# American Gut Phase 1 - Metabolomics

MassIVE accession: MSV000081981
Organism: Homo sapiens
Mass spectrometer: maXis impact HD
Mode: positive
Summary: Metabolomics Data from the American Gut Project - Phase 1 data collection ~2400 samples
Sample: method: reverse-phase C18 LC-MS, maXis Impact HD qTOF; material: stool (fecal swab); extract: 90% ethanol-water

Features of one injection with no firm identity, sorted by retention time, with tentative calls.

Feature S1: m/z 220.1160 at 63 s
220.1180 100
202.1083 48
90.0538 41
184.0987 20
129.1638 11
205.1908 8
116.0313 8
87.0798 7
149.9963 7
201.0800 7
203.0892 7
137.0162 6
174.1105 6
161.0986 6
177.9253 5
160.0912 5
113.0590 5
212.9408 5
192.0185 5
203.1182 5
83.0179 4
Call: Neutral losses: NH3 to 203.0892, CH2O2 to 174.1105. By mass alone: 90.0538 C3H8NO2+. No confident formula. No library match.

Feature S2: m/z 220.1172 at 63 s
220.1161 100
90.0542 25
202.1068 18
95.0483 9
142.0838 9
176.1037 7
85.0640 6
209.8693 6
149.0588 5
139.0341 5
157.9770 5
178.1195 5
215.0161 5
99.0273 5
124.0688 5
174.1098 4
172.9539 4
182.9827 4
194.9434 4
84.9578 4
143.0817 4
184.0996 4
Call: Likely formula C9H17NO5 ([M+H]+, ion C9H18NO5+).
Candidates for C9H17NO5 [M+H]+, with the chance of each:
  pantothenic acid, CC(C)(CO)C(O)C(=O)NCCC(=O)O: 43%
  3-[(2,4-dihydroxy-4-methylpentanoyl)amino]propanoic acid, CC(C)(O)CC(O)C(=O)NCCC(=O)O: 3%
  something else: 54%
Peak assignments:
  85.0640 C5H9O+ loss of C4H9NO4
  90.0542 C3H8NO2+ loss of C6H10O3
  95.0483 C6H7O+ loss of C3H11NO4
  149.0588 C9H9O2+ loss of H9NO3
  202.1068 C9H16NO4+ loss of H2O
  220.1161 C9H18NO5+ precursor

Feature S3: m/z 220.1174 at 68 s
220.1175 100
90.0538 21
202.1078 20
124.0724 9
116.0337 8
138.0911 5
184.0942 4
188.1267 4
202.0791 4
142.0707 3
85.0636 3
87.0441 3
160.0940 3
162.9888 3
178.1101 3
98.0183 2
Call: Likely pantothenic acid, CC(C)(CO)C(O)C(=O)NCCC(=O)O (C9H17NO5, [M+H]+).
Candidates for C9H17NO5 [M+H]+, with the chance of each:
  pantothenic acid, CC(C)(CO)C(O)C(=O)NCCC(=O)O: 89%
  something else: 11%
Peak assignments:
  87.0441 C4H7O2+ loss of C5H11NO3
  90.0538 C3H8NO2+ loss of C6H10O3
  116.0337 C4H6NO3+ loss of C5H12O2
  138.0911 C8H12NO+ loss of CH6O4
  202.1078 C9H16NO4+ loss of H2O
  220.1175 C9H18NO5+ precursor

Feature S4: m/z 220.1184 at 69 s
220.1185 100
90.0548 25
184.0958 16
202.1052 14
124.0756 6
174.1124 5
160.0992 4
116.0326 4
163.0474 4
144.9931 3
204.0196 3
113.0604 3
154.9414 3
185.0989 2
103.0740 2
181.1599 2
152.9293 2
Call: Likely pantothenic acid, CC(C)(CO)C(O)C(=O)NCCC(=O)O (C9H17NO5, [M+H]+). This scan alone may not settle the call.
Candidates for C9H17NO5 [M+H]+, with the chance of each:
  pantothenic acid, CC(C)(CO)C(O)C(=O)NCCC(=O)O: 87%
  something else: 13%
Peak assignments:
  90.0548 C3H8NO2+ loss of C6H10O3
  113.0604 C6H9O2+ loss of C3H9NO3
  124.0756 C7H10NO+ loss of C2H8O4
  174.1124 C8H16NO3+ loss of CH2O2
  184.0958 C9H14NO3+ loss of 2 H2O
  220.1185 C9H18NO5+ precursor

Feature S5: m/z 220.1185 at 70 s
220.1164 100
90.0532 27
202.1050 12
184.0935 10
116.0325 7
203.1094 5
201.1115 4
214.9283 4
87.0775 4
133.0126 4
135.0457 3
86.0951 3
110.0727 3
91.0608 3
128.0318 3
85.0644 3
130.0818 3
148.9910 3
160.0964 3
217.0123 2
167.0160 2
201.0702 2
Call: Ion formula C9H18NO5+; adduct and structure open.

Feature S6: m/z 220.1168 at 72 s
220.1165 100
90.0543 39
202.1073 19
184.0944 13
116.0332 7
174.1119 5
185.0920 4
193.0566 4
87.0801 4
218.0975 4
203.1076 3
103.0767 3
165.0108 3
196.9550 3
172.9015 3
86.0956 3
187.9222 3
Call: Likely pantothenic acid, CC(C)(CO)C(O)C(=O)NCCC(=O)O (C9H17NO5, [M+H]+). This scan alone may not settle the call.
Candidates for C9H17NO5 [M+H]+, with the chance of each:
  pantothenic acid, CC(C)(CO)C(O)C(=O)NCCC(=O)O: 87%
  something else: 13%
Peak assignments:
  86.0956 C5H12N+ loss of C4H6O5
  87.0801 C5H11O+ loss of C4H7NO4
  90.0543 C3H8NO2+ loss of C6H10O3
  116.0332 C4H6NO3+ loss of C5H12O2
  174.1119 C8H16NO3+ loss of CH2O2
  202.1073 C9H16NO4+ loss of H2O
  220.1165 C9H18NO5+ precursor

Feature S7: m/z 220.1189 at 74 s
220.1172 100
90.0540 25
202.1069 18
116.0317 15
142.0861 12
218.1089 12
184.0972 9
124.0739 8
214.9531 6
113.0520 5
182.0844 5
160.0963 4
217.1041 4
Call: Likely pantothenic acid, CC(C)(CO)C(O)C(=O)NCCC(=O)O (C9H17NO5, [M+H]+). This scan alone may not settle the call.
Candidates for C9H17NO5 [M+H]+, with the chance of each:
  pantothenic acid, CC(C)(CO)C(O)C(=O)NCCC(=O)O: 87%
  something else: 13%
Peak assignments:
  90.0540 C3H8NO2+ loss of C6H10O3
  142.0861 C7H12NO2+ loss of C2H6O3
  160.0963 C7H14NO3+ loss of C2H4O2
  184.0972 C9H14NO3+ loss of 2 H2O
  202.1069 C9H16NO4+ loss of H2O
  220.1172 C9H18NO5+ precursor

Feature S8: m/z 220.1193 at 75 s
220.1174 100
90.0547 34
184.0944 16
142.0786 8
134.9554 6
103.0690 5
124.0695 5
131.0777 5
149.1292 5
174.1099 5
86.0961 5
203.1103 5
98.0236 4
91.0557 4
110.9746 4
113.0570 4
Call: Ion formula C9H18NO5+; adduct and structure open. This scan alone may not settle the call.

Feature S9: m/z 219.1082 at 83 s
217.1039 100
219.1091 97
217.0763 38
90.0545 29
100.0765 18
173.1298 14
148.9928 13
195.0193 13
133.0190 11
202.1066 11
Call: By mass alone: 90.0545 C3H8NO2+. No confident formula. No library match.

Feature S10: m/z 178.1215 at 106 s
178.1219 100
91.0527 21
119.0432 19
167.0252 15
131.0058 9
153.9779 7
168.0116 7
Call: Ion formula C11H16NO+; adduct and structure open. This scan alone may not settle the call.

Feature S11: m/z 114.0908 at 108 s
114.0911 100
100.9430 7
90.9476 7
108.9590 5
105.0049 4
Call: Best ion formula, uncertain: C6H12NO+.

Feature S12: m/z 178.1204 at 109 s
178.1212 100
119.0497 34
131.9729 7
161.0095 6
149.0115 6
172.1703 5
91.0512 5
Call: Ion formula C9H17NNaO+; adduct and structure open. Another ion of the same compound would help confirm this.

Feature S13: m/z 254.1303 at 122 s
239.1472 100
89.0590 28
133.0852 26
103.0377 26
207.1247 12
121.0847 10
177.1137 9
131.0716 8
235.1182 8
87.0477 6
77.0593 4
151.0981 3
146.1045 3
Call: No confident formula. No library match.

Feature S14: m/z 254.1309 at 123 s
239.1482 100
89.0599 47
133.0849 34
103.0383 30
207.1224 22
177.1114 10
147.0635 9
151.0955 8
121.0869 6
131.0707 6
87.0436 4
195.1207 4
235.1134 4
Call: No confident formula. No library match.

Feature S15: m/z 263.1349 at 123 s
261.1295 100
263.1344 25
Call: Best ion formula, uncertain: C12H20N2NaO3+. Another ion of the same compound would help confirm this.

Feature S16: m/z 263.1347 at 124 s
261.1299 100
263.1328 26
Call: Best ion formula, uncertain: C12H20N2NaO3+. Another ion of the same compound would help confirm this.

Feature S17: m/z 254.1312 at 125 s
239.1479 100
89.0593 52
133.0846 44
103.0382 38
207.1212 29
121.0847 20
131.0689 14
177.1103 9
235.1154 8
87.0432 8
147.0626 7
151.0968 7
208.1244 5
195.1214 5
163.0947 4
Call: No confident formula. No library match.

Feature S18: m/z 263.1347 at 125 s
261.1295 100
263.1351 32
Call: Best ion formula, uncertain: C12H20N2NaO3+. Another ion of the same compound would help confirm this.

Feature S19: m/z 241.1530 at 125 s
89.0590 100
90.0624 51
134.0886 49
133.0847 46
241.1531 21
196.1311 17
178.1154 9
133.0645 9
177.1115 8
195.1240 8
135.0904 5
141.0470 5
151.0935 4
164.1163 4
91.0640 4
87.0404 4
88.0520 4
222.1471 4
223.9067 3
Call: Best ion formula, uncertain: C12H21N2O3+. This scan alone may not settle the call.
Peak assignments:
  133.0645 C9H9O+ loss of C3H12N2O2
  241.1531 C12H21N2O3+ precursor

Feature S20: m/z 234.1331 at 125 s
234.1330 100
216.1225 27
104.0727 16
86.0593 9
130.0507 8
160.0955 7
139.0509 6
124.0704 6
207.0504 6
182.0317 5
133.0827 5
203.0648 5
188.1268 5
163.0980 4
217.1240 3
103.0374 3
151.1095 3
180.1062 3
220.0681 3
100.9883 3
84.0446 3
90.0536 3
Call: [M+H]+ of C10H19NO5; a weak lead is Hopantenic acid, CC(C)(CO)C(O)C(=O)NCCCC(=O)O or something close to it.

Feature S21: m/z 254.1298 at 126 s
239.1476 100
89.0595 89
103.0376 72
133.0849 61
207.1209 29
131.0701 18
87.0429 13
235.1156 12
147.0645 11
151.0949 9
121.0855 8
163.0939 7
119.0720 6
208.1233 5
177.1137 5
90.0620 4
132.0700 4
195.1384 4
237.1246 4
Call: No confident formula. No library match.

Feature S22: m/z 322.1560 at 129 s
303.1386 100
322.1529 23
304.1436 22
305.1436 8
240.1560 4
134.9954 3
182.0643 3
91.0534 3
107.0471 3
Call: Best ion formula, uncertain: C19H20N3O2+. This scan alone may not settle the call.
